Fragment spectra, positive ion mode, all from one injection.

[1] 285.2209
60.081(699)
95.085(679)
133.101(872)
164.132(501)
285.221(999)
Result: Ion formula probably C20H29O+. Class: Prenol lipids. (p = 0.90). Elutes at 7.3 min.
Chance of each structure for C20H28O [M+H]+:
CC1=CCCC2C(=O)CC3=C(C)C4CCC3(C)C(C4)CC12: 0.12
other: 0.88
Peaks:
285.221 = C20H29O+ precursor
133.101 = C10H13+
95.085 = C7H11+

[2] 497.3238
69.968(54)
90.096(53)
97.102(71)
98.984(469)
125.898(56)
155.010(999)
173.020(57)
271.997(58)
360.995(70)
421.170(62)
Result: A weak lead: LPG O-18:1, C24H49O8P, [M+H]+. (p = 0.54). Elutes at 7.5 min.
Peaks:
173.020 = C3H10O6P+
155.010 = C3H8O5P+
98.984 = H4O4P+
97.102 = C7H13+

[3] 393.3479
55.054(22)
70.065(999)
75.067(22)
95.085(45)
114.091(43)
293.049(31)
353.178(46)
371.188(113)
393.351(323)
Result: Formula candidates: C24H45N2O2+, score 0.58. The first would be C24H44N2O2 as [M+H]+. If C24H45N2O2+: peaks explained: 114.091 C6H12NO+, 95.085 C7H11+, 70.065 C4H8N+. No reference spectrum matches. Elutes at 7.2 min.

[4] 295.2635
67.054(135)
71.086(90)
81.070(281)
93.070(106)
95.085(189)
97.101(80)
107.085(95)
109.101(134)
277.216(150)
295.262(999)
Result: A weak lead: FA 18:1;O methyl ester, C19H36O3, [M+H-H2O]+. (p = 0.62). Elutes at 7.2 min.
Peaks:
295.262 = C19H35O2+ precursor
109.101 = C8H13+
107.085 = C8H11+
97.101 = C7H13+
95.085 = C7H11+
93.070 = C7H9+
81.070 = C6H9+
71.086 = C5H11+
67.054 = C5H7+

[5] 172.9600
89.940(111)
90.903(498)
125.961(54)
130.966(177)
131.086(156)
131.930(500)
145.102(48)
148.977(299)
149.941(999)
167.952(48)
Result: Likely inorganic or metal-containing ion. (p = 0.80). Elutes at 7.5 min.

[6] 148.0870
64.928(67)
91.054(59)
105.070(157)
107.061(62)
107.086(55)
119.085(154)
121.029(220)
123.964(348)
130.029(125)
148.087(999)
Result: Ion formula probably C8H10N3+. Elutes at 7.4 min.

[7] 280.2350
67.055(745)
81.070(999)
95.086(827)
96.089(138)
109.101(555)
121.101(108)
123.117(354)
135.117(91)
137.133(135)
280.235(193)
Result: Ion formula C18H31O2+; adduct and structure open. The selected precursor is its M+1 isotope peak. (p = 0.98). Elutes at 7.5 min.

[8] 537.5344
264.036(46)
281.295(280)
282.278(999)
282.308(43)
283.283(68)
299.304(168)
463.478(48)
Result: [M+H]+ of C34H68N2O2; a weak lead is N-[2-(hexadecanoylamino)ethyl]hexadecanamide, CCCCCCCCCCCCCCCC(=O)NCCNC(=O)CCCCCCCCCCCCCCC or something close to it. (p = 0.68). Elutes at 7.5 min.
Chance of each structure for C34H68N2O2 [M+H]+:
N-[2-(hexadecanoylamino)ethyl]hexadecanamide, CCCCCCCCCCCCCCCC(=O)NCCNC(=O)CCCCCCCCCCCCCCC: 0.68
other: 0.32
Peaks:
282.278 = C18H36NO+
281.295 = C18H37N2+

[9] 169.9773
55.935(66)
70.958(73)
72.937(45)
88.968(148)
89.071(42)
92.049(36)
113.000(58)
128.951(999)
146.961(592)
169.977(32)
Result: Likely inorganic or metal-containing ion. (p = 0.80). Elutes at 7.4 min.

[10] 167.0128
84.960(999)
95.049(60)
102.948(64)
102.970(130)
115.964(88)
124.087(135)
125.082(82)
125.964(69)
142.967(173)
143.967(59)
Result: Likely inorganic or metal-containing ion. (p = 0.80). Elutes at 7.6 min.

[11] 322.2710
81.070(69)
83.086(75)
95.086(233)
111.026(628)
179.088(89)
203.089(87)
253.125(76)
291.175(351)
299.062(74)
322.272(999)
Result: Ion formula C18H37NNaO2+; adduct and structure open. Another ion of the same compound would help confirm this. Elutes at 7.3 min.

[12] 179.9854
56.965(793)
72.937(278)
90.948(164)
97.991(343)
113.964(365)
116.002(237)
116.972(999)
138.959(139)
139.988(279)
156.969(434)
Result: Likely inorganic or metal-containing ion. (p = 0.80). Elutes at 7.3 min.

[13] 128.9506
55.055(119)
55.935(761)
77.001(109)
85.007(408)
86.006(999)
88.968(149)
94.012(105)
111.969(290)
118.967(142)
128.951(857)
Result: Likely inorganic or metal-containing ion. A better scan would help confirm this. (p = 0.78). Elutes at 7.2 min.

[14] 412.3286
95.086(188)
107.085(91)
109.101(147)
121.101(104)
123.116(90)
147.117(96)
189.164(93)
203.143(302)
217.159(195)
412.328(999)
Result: C28H43O2+; most likely C28H42O2 as [M+H]+. No structure assigned. The selected precursor is its M+1 isotope peak. (p = 0.82). Elutes at 7.3 min.

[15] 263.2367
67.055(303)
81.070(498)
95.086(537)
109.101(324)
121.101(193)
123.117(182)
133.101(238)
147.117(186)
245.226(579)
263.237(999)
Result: Ion formula C18H31O+; adduct and structure open. (p = 1.00). Elutes at 7.6 min.
Peaks:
263.237 = C18H31O+ precursor
245.226 = C18H29+
147.117 = C11H15+
133.101 = C10H13+
123.117 = C9H15+
121.101 = C9H13+
109.101 = C8H13+
95.086 = C7H11+
81.070 = C6H9+
67.055 = C5H7+

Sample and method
Organism: Mus musculus
Instrument: Q Exactive
Preparation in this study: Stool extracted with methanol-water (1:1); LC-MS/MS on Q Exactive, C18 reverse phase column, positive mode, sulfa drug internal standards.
This injection: extract: methanol-water (1:1); strain: C57BL/6N; latitude and longitude as deposited: 42.06 N, 87.67 W; method: C18 reverse phase, positive mode, Q Exactive; material: stool; sleep: sleep deprivation; treatment: MV; time: necropsy
Data set: ONR Primary - Stool
Tags: sleep, GNPS, ONR, Stool, Metabolomics
